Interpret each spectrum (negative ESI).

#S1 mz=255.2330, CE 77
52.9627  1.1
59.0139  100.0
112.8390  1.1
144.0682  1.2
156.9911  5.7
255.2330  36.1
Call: Ion C16H31O2-, likely [M-H]- of C16H32O2; structure open. Confidence 0.78. The spectrum may be mixed. Eluted at 8.2 min.
Annotated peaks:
59.0139 C2H3O2-
255.2330 C16H31O2- precursor
Chance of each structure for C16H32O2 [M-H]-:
0.28 Tetradecyl acetate, CCCCCCCCCCCCCCOC(C)=O
0.03 tetradecan-2-yl acetate, CCCCCCCCCCCCC(C)OC(C)=O
0.69 not listed

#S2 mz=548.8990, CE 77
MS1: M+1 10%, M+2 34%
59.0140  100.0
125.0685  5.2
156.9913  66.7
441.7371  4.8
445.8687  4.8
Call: Reads as salt cluster ion (C6H12O18P2Na5-). A better scan would help confirm this. Confidence 0.88. Eluted at 8.2 min.

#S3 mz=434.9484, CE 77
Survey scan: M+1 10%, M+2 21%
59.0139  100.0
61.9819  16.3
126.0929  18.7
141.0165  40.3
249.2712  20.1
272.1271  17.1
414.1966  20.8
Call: Reads as salt cluster ion (C8H15O12PNaK2-). A better scan would help confirm this. Confidence 0.86. Eluted at 8.2 min.

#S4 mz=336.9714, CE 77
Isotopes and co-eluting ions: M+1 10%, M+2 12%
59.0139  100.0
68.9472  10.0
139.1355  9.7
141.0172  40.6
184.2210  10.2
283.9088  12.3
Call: Reads as salt cluster ion (C8H12O8NaK2-). A better scan would help confirm this. Confidence 0.77. Eluted at 8.2 min.

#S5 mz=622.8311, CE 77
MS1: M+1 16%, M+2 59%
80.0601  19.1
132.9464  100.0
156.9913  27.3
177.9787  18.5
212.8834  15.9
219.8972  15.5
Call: Likely inorganic or metal-containing ion. Confidence 0.65. Eluted at 8.1 min.

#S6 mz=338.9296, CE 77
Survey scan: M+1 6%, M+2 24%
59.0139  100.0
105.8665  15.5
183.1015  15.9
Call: Reads as salt cluster ion (C5H10O10PK2-). A better scan would help confirm this. Confidence 0.92. Eluted at 8.2 min.

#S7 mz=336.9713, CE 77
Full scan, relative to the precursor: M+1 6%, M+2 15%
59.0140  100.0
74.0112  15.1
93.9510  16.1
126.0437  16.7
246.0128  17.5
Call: Reads as salt cluster ion (C8H12O8NaK2-). A better scan would help confirm this. Confidence 0.77. Eluted at 8.2 min.

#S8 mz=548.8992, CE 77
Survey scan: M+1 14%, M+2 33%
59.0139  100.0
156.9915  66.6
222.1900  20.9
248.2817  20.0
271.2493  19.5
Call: Reads as salt cluster ion (C6H8O14F6P2Na3-). Confidence 0.86. Eluted at 8.2 min.

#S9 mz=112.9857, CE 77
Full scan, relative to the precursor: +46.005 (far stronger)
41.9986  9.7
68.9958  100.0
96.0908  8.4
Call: Tentatively Trifluoroacetic acid, O=C(O)C(F)(F)F (C2HF3O2, [M-H]-). Likely class: Carboxylic acids and derivatives. Confidence 0.54. Eluted at 8.2 min.
Annotated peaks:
68.9958 CF3- loss of CO2
Chance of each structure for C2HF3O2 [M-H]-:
0.54 Trifluoroacetic acid, O=C(O)C(F)(F)F
0.10 2,2-difluoro-2-hydroxyacetyl fluoride, O=C(F)C(O)(F)F
0.05 3,3,4-trifluorodioxetane, FC1OOC1(F)F
0.31 not listed

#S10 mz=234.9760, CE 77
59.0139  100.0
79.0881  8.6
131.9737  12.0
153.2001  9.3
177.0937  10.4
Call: Likely inorganic or metal-containing ion. A better scan would help confirm this. Confidence 0.78. Eluted at 8.2 min.

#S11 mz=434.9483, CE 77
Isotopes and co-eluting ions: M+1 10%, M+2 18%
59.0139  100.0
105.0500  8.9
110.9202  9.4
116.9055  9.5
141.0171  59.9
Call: Reads as salt cluster ion (C8H15O12PNaK2-). A better scan would help confirm this. Confidence 0.85. Eluted at 8.1 min.

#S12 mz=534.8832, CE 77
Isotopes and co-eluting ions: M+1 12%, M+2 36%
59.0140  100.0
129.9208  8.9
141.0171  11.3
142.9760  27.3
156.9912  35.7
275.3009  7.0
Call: Reads as salt cluster ion (C5H6O14F6P2Na3-). Confidence 0.84. Eluted at 8.1 min.

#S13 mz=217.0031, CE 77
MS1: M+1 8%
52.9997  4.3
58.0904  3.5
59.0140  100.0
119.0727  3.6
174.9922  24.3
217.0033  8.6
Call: Losses from the precursor: C2H2O to 174.9922. Candidate ion formulas, none certain: C4H11O6P2-, score 0.09. Eluted at 8.2 min.

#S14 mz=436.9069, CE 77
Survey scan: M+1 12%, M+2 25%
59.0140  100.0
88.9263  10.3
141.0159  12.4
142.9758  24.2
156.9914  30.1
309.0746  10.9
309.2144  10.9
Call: Reads as salt cluster ion (C5H7O14PNa5-). Confidence 0.85. Eluted at 8.2 min.

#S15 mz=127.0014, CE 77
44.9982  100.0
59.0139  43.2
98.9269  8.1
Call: Reads as salt cluster ion (C3H4O4Na-). A better scan would help confirm this. Confidence 0.95. Eluted at 8.2 min.

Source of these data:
Species: Escherichia coli
Acquired on: Thermo Orbitrap Exploris 240
Preparation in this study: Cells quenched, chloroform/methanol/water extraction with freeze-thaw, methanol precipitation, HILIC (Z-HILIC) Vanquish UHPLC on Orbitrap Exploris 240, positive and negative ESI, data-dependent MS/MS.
Time: 2 h
Dose: 4x MIC
Material: bacterial cell pellet
Strain: clinical isolate
Project: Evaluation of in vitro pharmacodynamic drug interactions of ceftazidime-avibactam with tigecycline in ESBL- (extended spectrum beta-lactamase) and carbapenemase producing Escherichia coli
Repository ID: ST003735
